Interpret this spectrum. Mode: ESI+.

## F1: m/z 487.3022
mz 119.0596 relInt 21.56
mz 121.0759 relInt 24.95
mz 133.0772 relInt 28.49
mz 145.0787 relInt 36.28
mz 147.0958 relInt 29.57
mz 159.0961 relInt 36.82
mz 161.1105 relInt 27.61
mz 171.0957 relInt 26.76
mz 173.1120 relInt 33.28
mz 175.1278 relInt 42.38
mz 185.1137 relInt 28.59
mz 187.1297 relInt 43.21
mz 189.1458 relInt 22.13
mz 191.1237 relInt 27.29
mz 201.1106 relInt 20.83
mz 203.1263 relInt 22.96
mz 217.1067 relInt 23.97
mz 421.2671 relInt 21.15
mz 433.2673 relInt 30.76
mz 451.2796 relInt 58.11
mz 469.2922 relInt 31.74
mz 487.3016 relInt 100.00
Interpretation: Mass differences fit 2 H2O to 451.2796. Small ions: 121.0759 C7H9N2+. No confident formula. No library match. Eluted at 234 s.

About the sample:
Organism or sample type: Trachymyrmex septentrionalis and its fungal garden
Mass spectrometer: impact HD
Extract: dichloromethane:methanol 2:1
Latitude and longitude as deposited: 35.86 N, 78.76 W
Material: fungus garden
Title: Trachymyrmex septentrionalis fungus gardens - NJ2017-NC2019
